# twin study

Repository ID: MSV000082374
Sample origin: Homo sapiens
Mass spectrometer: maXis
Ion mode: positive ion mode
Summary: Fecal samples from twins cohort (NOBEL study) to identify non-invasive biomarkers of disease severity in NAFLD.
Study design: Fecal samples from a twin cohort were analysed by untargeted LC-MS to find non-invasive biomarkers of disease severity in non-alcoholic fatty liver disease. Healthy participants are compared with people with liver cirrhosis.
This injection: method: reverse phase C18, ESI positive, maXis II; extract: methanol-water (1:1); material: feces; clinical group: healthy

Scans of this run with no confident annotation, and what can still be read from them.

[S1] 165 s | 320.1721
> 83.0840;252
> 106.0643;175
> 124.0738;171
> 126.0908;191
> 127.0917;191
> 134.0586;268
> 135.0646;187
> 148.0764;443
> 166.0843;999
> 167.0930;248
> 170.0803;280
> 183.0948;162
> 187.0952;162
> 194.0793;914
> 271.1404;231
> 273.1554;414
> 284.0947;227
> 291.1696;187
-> Small ions: 106.0643 C7H8N+. No confident formula. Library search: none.

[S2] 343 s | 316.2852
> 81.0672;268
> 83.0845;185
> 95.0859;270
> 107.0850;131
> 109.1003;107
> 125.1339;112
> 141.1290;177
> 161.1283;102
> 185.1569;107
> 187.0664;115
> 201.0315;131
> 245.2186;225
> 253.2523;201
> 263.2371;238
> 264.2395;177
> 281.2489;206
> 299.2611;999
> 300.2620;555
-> C18H38NO3+; most likely C18H34O3 as [M+NH4]+. No structure assigned.

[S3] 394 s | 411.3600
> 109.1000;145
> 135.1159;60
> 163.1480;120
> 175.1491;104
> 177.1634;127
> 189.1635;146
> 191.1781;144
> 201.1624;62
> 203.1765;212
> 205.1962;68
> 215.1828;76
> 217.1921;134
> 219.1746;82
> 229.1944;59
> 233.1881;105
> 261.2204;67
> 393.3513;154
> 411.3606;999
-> C29H47O+; most likely C29H46O as [M+H]+. No structure assigned. Class: Prenol lipids. (p = 0.84).
Annotated peaks: 109.1000 = C8H13+; 135.1159 = C10H15+; 163.1480 = C12H19+; 177.1634 = C13H21+; 189.1635 = C14H21+; 191.1781 = C14H23+; 201.1624 = C15H21+; 219.1746 = C15H23O+; 229.1944 = C17H25+; 233.1881 = C16H25O+; 261.2204 = C18H29O+; 393.3513 = C29H45+
Possible structures for C29H46O [M+H]+ (probability): CC1(C)CCC2CCC3(C)C(=CCC4C5(C)CCC(=O)C(C)(C)C5CCC43C)C2C1, p=0.29; CC1CCC2(C)CCC3(C)C(=CCC4C5(C)CCC(=O)C(C)C5CCC43C)C2C1C, p=0.03; none of these, p=0.68

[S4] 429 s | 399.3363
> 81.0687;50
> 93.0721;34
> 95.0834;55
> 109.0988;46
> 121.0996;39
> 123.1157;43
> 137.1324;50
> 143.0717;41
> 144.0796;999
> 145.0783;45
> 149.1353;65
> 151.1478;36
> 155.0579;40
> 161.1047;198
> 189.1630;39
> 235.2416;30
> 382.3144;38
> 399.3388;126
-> [M+H]+ of C26H42N2O; probably N-Palmitoyltryptamine, CCCCCCCCCCCCCCCC(=O)NCCc1c[nH]c2ccccc12 or a near isomer. Class: Indoles and derivatives. (p = 0.80).
Annotated peaks: 81.0687 = C6H9+; 123.1157 = C9H15+; 137.1324 = C10H17+; 144.0796 = C10H10N+; 399.3388 = C26H43N2O+ (precursor)
Possible structures for C26H42N2O [M+H]+ (probability): N-Palmitoyltryptamine, CCCCCCCCCCCCCCCC(=O)NCCc1c[nH]c2ccccc12, p=0.48; none of these, p=0.52

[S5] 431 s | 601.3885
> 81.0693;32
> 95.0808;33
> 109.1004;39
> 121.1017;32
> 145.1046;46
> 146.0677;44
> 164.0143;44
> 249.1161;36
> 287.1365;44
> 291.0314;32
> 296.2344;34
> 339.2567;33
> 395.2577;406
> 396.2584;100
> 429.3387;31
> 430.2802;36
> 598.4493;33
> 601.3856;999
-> Small ions: 121.1017 C9H13+, 109.1004 C8H13+, 81.0693 C6H9+. No confident formula. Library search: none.

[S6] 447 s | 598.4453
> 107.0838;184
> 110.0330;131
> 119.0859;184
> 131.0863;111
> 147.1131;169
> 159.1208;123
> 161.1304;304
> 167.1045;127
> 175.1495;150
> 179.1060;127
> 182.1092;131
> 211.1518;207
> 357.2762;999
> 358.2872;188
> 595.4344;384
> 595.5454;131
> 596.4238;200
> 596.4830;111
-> Tentative composition C37H60NO5+.

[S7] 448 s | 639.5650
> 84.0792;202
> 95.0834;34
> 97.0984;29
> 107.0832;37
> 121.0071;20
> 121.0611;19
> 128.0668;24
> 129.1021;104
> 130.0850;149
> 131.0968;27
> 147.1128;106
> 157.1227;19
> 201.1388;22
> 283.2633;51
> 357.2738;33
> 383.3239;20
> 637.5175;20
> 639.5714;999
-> Small ions: 157.1227 C9H17O2+, 129.1021 C6H13N2O+. No confident formula. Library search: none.

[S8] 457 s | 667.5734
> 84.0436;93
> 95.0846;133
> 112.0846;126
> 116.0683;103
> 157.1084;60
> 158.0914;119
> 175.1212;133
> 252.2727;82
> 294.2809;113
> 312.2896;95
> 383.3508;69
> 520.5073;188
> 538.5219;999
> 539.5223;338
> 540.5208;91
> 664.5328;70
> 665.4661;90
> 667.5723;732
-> Small ions: 158.0914 C6H12N3O2+, 95.0846 C7H11+, 84.0436 C4H6NO+. No confident formula. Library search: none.

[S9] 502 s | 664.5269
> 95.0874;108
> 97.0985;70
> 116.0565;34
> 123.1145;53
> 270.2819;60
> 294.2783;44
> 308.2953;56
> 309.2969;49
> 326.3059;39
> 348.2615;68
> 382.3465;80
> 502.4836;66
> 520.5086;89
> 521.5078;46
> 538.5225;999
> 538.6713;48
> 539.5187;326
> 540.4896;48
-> Tentative composition C36H75NO7P+. (p = 0.58).
Annotated peaks: 294.2783 = C19H36NO+; 308.2953 = C20H38NO+; 502.4836 = C30H64NO4+; 520.5086 = C34H66NO2+
